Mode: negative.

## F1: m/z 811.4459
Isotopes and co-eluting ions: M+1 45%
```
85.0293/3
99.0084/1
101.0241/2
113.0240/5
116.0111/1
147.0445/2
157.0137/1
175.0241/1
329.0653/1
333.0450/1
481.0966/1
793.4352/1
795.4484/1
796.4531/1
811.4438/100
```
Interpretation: Likely formula C42H68O15 ([M-H]-, ion C42H67O15-). Estimated probability 0.87. tR 222 s. Collision energy 30.
Peaks:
- 811.4438 precursor
- 793.4352 C42H65O14- (H2O lost)
- 333.0450 C12H13O11-
- 329.0653 C17H13O7-
- 175.0241 C6H7O6-
- 157.0137 C6H5O5-
- 147.0445 C9H7O2-
- 113.0240 C5H5O3-
- 101.0241 C4H5O3-
- 99.0084 C4H3O3-
- 85.0293 C4H5O2-

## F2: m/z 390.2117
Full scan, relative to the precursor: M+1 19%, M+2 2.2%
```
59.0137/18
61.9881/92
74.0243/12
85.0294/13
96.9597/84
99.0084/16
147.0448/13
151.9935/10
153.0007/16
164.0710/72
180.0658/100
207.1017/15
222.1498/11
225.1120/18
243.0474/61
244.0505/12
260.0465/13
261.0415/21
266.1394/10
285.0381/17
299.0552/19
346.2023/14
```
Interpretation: By mass alone: 99.0084 C4H3O3-, 85.0294 C4H5O2-, 74.0243 C2H4NO2-, 59.0137 C2H3O2-. tR 223 s. Collision energy 30.

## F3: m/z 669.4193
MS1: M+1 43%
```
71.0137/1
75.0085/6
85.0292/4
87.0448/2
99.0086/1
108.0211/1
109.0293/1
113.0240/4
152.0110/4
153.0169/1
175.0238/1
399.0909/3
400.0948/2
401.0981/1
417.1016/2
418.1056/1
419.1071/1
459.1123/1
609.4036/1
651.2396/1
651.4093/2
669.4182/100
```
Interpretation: Likely formula C36H62O11 ([M-H]-, ion C36H61O11-). A better scan would help confirm this. Estimated probability 0.76. tR 224 s. Collision energy 30.
Peaks:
- 669.4182 precursor
- 651.4093 C36H59O10- (H2O lost)
- 175.0238 C6H7O6-
- 152.0110 C7H4O4-•
- 113.0240 C5H5O3-
- 109.0293 C6H5O2-
- 108.0211 C6H4O2-•
- 99.0086 C4H3O3-
- 87.0448 C4H7O2-
- 85.0292 C4H5O2-
- 75.0085 C2H3O3-
- 71.0137 C3H3O2-

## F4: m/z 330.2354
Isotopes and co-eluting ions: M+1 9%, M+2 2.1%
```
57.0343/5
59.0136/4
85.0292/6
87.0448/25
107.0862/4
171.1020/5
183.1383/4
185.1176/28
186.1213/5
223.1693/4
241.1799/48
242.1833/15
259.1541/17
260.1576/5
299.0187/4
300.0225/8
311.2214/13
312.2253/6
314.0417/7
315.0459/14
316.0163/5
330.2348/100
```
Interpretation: By mass alone: 107.0862 C8H11-, 87.0448 C4H7O2-, 85.0292 C4H5O2-, 59.0136 C2H3O2-, 57.0343 C3H5O-. tR 225 s. Collision energy 30.

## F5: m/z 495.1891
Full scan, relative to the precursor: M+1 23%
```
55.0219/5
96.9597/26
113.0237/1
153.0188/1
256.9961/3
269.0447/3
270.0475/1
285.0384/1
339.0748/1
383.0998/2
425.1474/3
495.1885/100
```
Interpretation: Tentative composition C21H35O11S-. Estimated probability 0.83. tR 225 s. Collision energy 30.
Peaks:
- 495.1885 precursor
- 425.1474 C17H29O10S- (C4H6O lost)
- 383.0998 C14H23O10S- (C7H12O lost)
- 269.0447 C15H9O5-
- 256.9961 C6H9O9S-
- 96.9597 HO4S-

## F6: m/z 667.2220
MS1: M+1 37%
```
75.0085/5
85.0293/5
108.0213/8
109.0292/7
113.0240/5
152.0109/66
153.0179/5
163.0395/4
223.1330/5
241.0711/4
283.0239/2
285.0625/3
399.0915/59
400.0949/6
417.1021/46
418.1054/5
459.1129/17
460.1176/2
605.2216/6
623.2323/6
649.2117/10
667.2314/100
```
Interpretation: Losses from the precursor: H2O to 649.2117. By mass alone: 113.0240 C5H5O3-, 109.0292 C6H5O2-, 85.0293 C4H5O2-, 75.0085 C2H3O3-. Candidate ion formulas, none certain: C39H34F3N2O3S- 0.44. tR 225 s. Collision energy 30.

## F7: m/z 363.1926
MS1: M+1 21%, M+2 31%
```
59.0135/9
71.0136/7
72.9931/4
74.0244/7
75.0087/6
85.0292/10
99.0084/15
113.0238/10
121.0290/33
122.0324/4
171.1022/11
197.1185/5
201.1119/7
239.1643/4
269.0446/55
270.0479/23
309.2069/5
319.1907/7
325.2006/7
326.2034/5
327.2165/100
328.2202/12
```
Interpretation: Tentatively the lipid FA 18:2;O3 (C18H32O5, [M+Cl]-). Another ion of the same compound would help confirm this. Estimated probability 0.63. tR 228 s. Collision energy 30.
Peaks:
- 327.2165 C18H31O5- (HCl lost)
- 309.2069 C18H29O4- (H3ClO lost)
- 239.1643 C14H23O3- (C4H9ClO2 lost)
- 201.1119 C10H17O4- (C8H15ClO lost)
- 197.1185 C11H17O3- (C7H15ClO2 lost)
- 171.1022 C9H15O3- (C9H17ClO2 lost)
- 121.0290 C7H5O2-
- 113.0238 C5H5O3-
- 99.0084 C4H3O3-
- 85.0292 C4H5O2-
- 75.0087 C2H3O3-
- 71.0136 C3H3O2-
- 59.0135 C2H3O2-

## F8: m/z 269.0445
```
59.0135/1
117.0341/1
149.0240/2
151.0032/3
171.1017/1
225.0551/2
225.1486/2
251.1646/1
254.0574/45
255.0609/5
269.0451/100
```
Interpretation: The ion is C15H9O5-. The spectrum may be mixed. tR 230 s. Collision energy 30.

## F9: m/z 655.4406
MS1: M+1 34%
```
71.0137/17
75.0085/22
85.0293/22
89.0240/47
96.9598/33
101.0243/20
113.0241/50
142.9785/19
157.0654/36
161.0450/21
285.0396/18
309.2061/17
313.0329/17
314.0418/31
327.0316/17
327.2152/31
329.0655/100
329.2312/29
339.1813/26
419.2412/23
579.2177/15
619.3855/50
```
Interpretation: The ion is C36H63O10-. A better scan would help confirm this. tR 233 s. Collision energy 30.

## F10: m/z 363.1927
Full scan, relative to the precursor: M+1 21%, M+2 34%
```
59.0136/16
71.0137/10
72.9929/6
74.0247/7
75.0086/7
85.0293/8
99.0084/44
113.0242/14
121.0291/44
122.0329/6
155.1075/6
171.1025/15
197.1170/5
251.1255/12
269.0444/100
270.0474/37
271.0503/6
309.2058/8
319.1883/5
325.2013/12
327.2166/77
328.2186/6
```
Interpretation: The ion is C18H32ClO5-. Another ion of the same compound would help confirm this. Estimated probability 0.96. tR 234 s. Collision energy 30.
Peaks:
- 327.2166 C18H31O5- (HCl lost)
- 309.2058 C18H29O4- (H3ClO lost)
- 197.1170 C11H17O3- (C7H15ClO2 lost)
- 171.1025 C9H15O3- (C9H17ClO2 lost)
- 155.1075 C9H15O2-
- 121.0291 C7H5O2-
- 113.0242 C5H5O3-
- 99.0084 C4H3O3-
- 85.0293 C4H5O2-
- 75.0086 C2H3O3-
- 72.9929 C2HO3-
- 71.0137 C3H3O2-
- 59.0136 C2H3O2-

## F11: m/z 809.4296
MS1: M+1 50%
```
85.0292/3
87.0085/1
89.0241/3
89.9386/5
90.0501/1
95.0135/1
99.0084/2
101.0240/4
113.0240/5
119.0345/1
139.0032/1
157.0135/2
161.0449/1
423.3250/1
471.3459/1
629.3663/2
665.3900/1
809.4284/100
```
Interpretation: Tentative composition C42H65O15-. Estimated probability 0.87. tR 235 s. Collision energy 30.
Peaks:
- 809.4284 precursor
- 665.3900 C36H57O11- (C6H8O4 lost)
- 629.3663 C36H53O9- (C6H12O6 lost)
- 471.3459 C30H47O4-
- 423.3250 C29H43O2-
- 161.0449 C6H9O5-
- 157.0135 C6H5O5-
- 119.0345 C4H7O4-
- 113.0240 C5H5O3-
- 101.0240 C4H5O3-
- 99.0084 C4H3O3-
- 95.0135 C5H3O2-
- 89.0241 C3H5O3-
- 87.0085 C3H3O3-
- 85.0292 C4H5O2-

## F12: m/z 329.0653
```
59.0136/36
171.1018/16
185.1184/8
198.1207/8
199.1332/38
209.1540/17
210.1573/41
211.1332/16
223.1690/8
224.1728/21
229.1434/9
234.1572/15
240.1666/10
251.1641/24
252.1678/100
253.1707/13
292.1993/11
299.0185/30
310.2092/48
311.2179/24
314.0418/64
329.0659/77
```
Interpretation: Likely formula C17H14O7 ([M-H]-, ion C17H13O7-). The spectrum may be mixed. tR 235 s. Collision energy 30.

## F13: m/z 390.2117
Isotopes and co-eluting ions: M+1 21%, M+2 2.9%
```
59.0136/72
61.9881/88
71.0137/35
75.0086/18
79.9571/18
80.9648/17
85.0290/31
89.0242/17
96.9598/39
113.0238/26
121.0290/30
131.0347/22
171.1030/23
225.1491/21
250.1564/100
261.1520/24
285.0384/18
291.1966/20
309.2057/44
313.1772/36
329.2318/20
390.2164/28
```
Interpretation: Candidate ion formulas, none certain: C18H32NO8- 0.80. Under C18H32NO8-: fragment formulas: 225.1491 C13H21O3-, 171.1030 C9H15O3-, 131.0347 C5H7O4-, 121.0290 C7H5O2-, 113.0238 C5H5O3-, 89.0242 C3H5O3-, 85.0290 C4H5O2-, 75.0086 C2H3O3-, 71.0137 C3H3O2-, 59.0136 C2H3O2-. tR 236 s. Collision energy 30.

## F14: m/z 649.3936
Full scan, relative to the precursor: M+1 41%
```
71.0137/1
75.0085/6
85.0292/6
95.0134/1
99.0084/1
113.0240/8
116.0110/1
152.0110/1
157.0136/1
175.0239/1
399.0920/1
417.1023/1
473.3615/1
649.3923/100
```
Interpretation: Likely formula C36H58O10 ([M-H]-, ion C36H57O10-). Estimated probability 0.88. tR 236 s. Collision energy 30.
Chance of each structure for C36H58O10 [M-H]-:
- soyasapogenol A 3-O-beta-glucuronide, CC1(C)CC2C3=CCC4C5(C)CCC(OC6OC(C(=O)O)C(O)C(O)C6O)C(C)(CO)C5CCC4(C)C3(C)CCC2(C)C(O)C1O, p=24%
- CC1(C)CCC2(CO)C(O)CC3(C)C(=CCC4C5(C)CCC(OC6OC(C(=O)O)C(O)C(O)C6O)C(C)(CO)C5CCC43C)C2C1, p=5%
- not listed, p=71%
Peaks:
- 649.3923 precursor
- 473.3615 C30H49O4- (C6H8O6 lost)
- 175.0239 C6H7O6-
- 157.0136 C6H5O5-
- 152.0110 C7H4O4-•
- 113.0240 C5H5O3-
- 99.0084 C4H3O3-
- 95.0134 C5H3O2-
- 85.0292 C4H5O2-
- 75.0085 C2H3O3-
- 71.0137 C3H3O2-

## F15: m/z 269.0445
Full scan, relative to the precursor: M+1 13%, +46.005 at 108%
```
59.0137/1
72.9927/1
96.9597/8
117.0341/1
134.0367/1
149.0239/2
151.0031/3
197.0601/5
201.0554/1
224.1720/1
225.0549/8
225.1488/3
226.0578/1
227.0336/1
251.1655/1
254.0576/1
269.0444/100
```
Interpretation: The ion is C15H9O5-. Class: Flavonoids. Estimated probability 1.00. tR 236 s. Collision energy 30.
Peaks:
- 269.0444 precursor
- 227.0336 C13H7O4- (C2H2O lost)
- 225.0549 C14H9O3- (CO2 lost)
- 197.0601 C13H9O2- (C2O3 lost)
- 149.0239 C8H5O3- (C7H4O2 lost)
- 117.0341 C8H5O- (C7H4O4 lost)
- 72.9927 C2HO3- (C13H8O2 lost)

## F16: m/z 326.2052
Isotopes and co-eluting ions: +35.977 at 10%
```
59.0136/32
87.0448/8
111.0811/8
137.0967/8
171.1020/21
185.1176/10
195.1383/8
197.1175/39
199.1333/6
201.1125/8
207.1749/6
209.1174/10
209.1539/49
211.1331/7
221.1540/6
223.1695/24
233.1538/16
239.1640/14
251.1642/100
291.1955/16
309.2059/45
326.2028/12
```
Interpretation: By mass alone: 171.1020 C9H15O3-, 111.0811 C7H11O-, 87.0448 C4H7O2-, 59.0136 C2H3O2-. tR 236 s. Collision energy 30.

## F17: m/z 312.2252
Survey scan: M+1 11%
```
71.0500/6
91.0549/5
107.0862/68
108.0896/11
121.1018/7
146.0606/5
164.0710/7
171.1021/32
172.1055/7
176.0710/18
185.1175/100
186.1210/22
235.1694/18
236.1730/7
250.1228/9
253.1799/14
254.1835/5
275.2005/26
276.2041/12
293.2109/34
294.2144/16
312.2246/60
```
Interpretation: Likely formula C18H32O4 ([M-H]-, ion C18H31O4-). What was isolated is the M+1 isotope of that ion. Estimated probability 0.91. tR 237 s. Collision energy 30.

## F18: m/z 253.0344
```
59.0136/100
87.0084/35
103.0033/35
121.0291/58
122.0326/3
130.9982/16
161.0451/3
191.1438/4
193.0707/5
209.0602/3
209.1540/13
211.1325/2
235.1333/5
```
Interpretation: [M-H]- of C11H10O7; best candidate, uncertain: Benzoyl meso-tartaric acid, O=C(OC(C(=O)O)C(O)C(=O)O)c1ccccc1. Class: Benzene and substituted derivatives. Estimated probability 0.66. The spectrum may be mixed. tR 237 s. Collision energy 30.
Chance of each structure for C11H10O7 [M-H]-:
- Benzoyl meso-tartaric acid, O=C(OC(C(=O)O)C(O)C(=O)O)c1ccccc1, p=66%
- 4-benzoyloxy-2,3-dihydroxy-4-oxobutanoic acid, O=C(OC(=O)C(O)C(O)C(=O)O)c1ccccc1, p=8%
- not listed, p=26%
Peaks:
- 130.9982 C4H3O5- (C7H6O2 lost)
- 121.0291 C7H5O2- (C4H4O5 lost)
- 103.0033 C3H3O4- (C8H6O3 lost)
- 87.0084 C3H3O3- (C8H6O4 lost)
- 59.0136 C2H3O2- (C9H6O5 lost)

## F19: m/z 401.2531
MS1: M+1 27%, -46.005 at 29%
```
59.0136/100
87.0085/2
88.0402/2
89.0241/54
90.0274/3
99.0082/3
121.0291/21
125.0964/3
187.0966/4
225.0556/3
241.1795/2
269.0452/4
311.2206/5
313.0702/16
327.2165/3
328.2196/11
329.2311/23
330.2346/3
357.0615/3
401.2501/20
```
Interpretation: Tentative composition C21H37O7-. Estimated probability 0.89. tR 238 s. Collision energy 30.
Peaks:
- 401.2501 precursor
- 187.0966 C9H15O4-
- 121.0291 C7H5O2-
- 89.0241 C3H5O3-
- 59.0136 C2H3O2-

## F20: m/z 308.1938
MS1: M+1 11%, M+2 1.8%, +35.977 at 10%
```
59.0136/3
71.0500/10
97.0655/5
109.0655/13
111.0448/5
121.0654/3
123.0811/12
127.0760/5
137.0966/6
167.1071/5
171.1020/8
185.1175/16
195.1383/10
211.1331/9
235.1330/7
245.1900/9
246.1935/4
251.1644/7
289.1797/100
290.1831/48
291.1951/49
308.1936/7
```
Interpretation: Likely formula C18H28O4 ([M-H]-, ion C18H27O4-). What was isolated is the M+1 isotope of that ion. Estimated probability 0.88. tR 241 s. Collision energy 30.

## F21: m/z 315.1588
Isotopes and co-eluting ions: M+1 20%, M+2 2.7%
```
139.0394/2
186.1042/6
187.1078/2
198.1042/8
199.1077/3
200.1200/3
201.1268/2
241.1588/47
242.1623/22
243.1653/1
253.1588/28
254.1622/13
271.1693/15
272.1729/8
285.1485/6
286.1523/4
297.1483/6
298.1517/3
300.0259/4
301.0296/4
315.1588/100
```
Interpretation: [M-H]- of C19H24O4; best candidate, uncertain: Capillartemisin A, CC(C)=CCc1cc(C=CC(=O)O)cc(CC=C(C)CO)c1O. Class: Cinnamic acids and derivatives. Estimated probability 0.53. tR 241 s. Collision energy 30.
Chance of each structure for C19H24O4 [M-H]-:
- Capillartemisin A, CC(C)=CCc1cc(C=CC(=O)O)cc(CC=C(C)CO)c1O, p=53%
- CC(C)=CCc1cc(C=CC(=O)O)cc2c1OC(C(C)CO)C2, p=6%
- not listed, p=41%
Peaks:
- 315.1588 precursor
- 297.1483 C19H21O3- (H2O lost)
- 285.1485 C18H21O3- (CH2O lost)
- 271.1693 C18H23O2- (CO2 lost)
- 253.1588 C18H21O- (CH2O3 lost)
- 241.1588 C17H21O- (C2H2O3 lost)
- 198.1042 C14H14O-•
- 186.1042 C13H14O-•
- 139.0394 C7H7O3- (C12H16O lost)

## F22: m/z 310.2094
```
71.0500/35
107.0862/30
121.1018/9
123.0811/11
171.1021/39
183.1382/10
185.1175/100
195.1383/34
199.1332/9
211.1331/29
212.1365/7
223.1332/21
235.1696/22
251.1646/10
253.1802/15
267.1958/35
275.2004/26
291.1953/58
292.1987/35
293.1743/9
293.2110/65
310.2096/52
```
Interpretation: The ion is C18H29O4-. What was isolated is the M+1 isotope of that ion. Estimated probability 0.96. tR 242 s. Collision energy 30.

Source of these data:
Species: Medicago sativa (alfalfa silage)
Instrument: Thermo Orbitrap Exploris 120
Preparation in this study: Freeze-dried silage extracted with methanol:acetonitrile:water (2:2:1) with internal standards, sonicated. Kinetex C18 UPLC, Orbitrap Exploris 120, positive and negative ESI, data-dependent MS/MS.
Treatment: Lactiplantibacillus plantarum BX62 inoculation
Method: negative mode
Material: alfalfa silage
Run details: factor: BX62 inoculation; sample source: BX62 Silage
Dataset: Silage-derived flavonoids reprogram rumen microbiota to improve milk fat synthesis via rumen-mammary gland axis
